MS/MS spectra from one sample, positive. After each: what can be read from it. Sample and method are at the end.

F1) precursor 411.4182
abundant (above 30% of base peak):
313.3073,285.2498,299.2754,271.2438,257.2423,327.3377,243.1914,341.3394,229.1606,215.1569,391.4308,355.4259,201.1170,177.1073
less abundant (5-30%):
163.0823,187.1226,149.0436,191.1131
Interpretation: Best ion formula, uncertain: C27H55O2+. A better scan would help confirm this. Much of the strong signal is not assigned to this ion. Elutes at 62.7 min.

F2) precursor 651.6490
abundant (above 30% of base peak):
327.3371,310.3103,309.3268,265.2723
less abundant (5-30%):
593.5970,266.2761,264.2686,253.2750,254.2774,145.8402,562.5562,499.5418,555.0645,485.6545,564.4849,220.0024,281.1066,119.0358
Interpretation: Reads as inorganic or metal-containing ion. A better scan would help confirm this. Confidence 0.78. Elutes at 62.7 min.

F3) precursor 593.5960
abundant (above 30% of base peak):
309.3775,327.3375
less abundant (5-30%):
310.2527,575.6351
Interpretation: Ion C38H77N2O2+, likely [M+H]+ of C38H76N2O2; structure open. Much of the strong signal is not assigned to this ion. Elutes at 62.6 min.

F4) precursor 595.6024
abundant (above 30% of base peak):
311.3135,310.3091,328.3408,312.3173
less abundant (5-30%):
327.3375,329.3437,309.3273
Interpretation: Best ion formula, uncertain: C38H77N2O2+. The selected precursor is its M+2 isotope peak. Elutes at 62.7 min.

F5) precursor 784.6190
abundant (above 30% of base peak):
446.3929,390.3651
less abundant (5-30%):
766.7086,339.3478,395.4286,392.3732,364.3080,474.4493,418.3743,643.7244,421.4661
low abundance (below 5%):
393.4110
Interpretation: Ion formula C45H87NO7P+; adduct and structure open. A better scan would help confirm this. Elutes at 63.0 min.

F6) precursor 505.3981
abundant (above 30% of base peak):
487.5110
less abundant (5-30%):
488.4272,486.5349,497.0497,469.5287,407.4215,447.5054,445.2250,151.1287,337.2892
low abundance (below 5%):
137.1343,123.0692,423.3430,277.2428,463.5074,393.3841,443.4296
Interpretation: Best ion formula, uncertain: C30H53N2O4+. A better scan would help confirm this. Elutes at 63.1 min.

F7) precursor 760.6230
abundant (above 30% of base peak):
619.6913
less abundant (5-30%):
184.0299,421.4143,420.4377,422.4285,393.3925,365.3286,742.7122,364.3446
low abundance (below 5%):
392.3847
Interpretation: Best ion formula, uncertain: C43H87NO7P+. A better scan would help confirm this. Much of the strong signal is not assigned to this ion. Elutes at 63.1 min.

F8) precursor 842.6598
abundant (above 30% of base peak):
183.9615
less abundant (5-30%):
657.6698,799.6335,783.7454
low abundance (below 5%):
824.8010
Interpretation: Best ion formula, uncertain: C48H93NO8P+. A better scan would help confirm this. Much of the strong signal is not assigned to this ion. Elutes at 62.6 min.

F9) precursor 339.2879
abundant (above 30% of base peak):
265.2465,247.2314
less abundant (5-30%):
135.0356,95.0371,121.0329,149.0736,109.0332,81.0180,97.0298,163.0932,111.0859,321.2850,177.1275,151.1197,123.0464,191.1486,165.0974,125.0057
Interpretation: Best ion formula, uncertain: C21H39O3+. A better scan would help confirm this. Much of the strong signal is not assigned to this ion. Elutes at 63.6 min.

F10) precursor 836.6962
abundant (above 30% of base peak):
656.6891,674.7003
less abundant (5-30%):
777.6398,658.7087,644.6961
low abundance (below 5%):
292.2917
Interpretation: Ion formula C50H94NO8+; adduct and structure open. A better scan would help confirm this. Elutes at 62.5 min.

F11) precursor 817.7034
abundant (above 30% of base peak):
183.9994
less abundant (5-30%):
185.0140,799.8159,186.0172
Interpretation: Best ion formula, uncertain: C47H96N2O6P+. The selected precursor is its M+2 isotope peak. Elutes at 63.4 min.

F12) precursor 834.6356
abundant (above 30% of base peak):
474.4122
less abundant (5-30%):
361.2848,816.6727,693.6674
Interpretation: Ion formula C49H89NO7P+; adduct and structure open. A better scan would help confirm this. Elutes at 63.1 min.

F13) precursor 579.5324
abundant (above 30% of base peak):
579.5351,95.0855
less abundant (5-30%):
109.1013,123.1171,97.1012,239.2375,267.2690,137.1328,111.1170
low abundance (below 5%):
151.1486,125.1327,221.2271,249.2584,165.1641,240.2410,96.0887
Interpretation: Best ion formula, uncertain: C37H71O4+. Elutes at 63.2 min.
Fragment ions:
  579.5351 = C37H71O4+ precursor
  267.2690 = C18H35O+
  249.2584 = C18H33+
  239.2375 = C16H31O+
  221.2271 = C16H29+
  165.1641 = C12H21+
  151.1486 = C11H19+
  137.1328 = C10H17+
  125.1327 = C9H17+
  123.1171 = C9H15+
  111.1170 = C8H15+
  109.1013 = C8H13+
  97.1012 = C7H13+
  95.0855 = C7H11+

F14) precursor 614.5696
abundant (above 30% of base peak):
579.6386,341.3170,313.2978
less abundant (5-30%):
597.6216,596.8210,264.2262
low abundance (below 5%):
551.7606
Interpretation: Ion formula C37H76NO5+; adduct and structure open. A better scan would help confirm this. Much of the strong signal is not assigned to this ion. Elutes at 63.2 min.

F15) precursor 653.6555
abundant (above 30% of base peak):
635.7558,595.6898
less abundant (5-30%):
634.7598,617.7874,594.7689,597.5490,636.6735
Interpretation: Reads as inorganic or metal-containing ion. Confidence 0.65. Elutes at 62.8 min.

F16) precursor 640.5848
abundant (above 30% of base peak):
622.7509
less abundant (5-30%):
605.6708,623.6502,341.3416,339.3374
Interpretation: Best ion formula, uncertain: C39H78NO5+. Much of the strong signal is not assigned to this ion. Elutes at 63.4 min.

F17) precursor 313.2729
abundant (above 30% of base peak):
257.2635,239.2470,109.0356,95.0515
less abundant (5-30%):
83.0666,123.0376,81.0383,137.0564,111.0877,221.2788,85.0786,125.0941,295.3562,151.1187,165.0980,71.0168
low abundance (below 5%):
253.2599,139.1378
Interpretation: Best ion formula, uncertain: C19H37O3+. A better scan would help confirm this. Much of the strong signal is not assigned to this ion. Elutes at 63.4 min.

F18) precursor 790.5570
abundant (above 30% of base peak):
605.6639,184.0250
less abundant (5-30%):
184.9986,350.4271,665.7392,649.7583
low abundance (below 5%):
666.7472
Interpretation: Ion formula C42H81NO10P+; adduct and structure open. A better scan would help confirm this. Elutes at 63.3 min.

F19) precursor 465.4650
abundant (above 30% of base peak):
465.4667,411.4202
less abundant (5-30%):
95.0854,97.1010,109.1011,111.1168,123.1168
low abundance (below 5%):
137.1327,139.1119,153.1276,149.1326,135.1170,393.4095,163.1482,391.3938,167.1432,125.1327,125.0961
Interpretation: Best ion formula, uncertain: C31H61O2+. Another ion of the same compound would help confirm this. Confidence 0.59. Elutes at 62.6 min.
Fragment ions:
  465.4667 = C31H61O2+ precursor
  411.4202 = C27H55O2+
  393.4095 = C27H53O+
  391.3938 = C27H51O+
  167.1432 = C11H19O+
  163.1482 = C12H19+
  153.1276 = C10H17O+
  149.1326 = C11H17+
  139.1119 = C9H15O+
  137.1327 = C10H17+
  135.1170 = C10H15+
  125.1327 = C9H17+
  125.0961 = C8H13O+
  123.1168 = C9H15+
  111.1168 = C8H15+
  109.1011 = C8H13+
  97.1010 = C7H13+
  95.0854 = C7H11+

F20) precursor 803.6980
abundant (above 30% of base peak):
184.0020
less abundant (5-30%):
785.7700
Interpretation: Ion formula C46H96N2O6P+; adduct and structure open. A better scan would help confirm this. Elutes at 63.0 min.

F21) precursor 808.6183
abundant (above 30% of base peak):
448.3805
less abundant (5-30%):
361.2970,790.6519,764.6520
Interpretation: Ion formula C47H87NO7P+; adduct and structure open. Class: Glycerophospholipids. A better scan would help confirm this. Confidence 0.97. Elutes at 63.4 min.
Fragment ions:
  448.3805 = C28H50NO3+

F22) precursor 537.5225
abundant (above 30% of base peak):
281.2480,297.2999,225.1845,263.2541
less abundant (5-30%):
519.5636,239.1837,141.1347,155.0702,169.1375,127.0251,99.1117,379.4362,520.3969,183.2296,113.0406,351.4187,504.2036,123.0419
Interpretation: Best ion formula, uncertain: C35H69O3+. Much of the strong signal is not assigned to this ion. Elutes at 63.3 min.

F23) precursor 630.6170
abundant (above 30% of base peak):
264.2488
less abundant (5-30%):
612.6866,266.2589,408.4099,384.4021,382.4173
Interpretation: Ion formula C42H80NO2+; adduct and structure open. A better scan would help confirm this. Elutes at 63.0 min.

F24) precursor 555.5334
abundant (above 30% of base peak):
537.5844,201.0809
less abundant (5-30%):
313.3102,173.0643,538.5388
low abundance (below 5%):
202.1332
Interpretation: Best ion formula, uncertain: C35H71O4+. A better scan would help confirm this. Much of the strong signal is not assigned to this ion. Elutes at 63.4 min.

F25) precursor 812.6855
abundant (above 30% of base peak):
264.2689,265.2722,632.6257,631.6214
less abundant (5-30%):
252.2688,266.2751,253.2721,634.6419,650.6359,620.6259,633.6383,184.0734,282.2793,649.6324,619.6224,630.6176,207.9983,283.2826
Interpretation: Probably HexCer 42:2;O2, C48H91NO8, as [M+H]+. The selected precursor is its M+2 isotope peak. Confidence 0.81. Elutes at 62.8 min.

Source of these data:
Species: Homo sapiens
MS platform: LTQ Orbitrap Velos
Study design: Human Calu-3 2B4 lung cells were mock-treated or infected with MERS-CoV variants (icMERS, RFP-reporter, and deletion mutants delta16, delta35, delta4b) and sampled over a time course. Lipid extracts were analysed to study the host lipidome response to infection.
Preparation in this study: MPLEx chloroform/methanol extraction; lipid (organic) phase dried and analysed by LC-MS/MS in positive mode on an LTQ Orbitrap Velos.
Treatment: MERS-CoV delta16 mutant infection
Material: Calu-3 2B4 cells
Time: 12 hours
Method: lipidomics, positive mode
Study: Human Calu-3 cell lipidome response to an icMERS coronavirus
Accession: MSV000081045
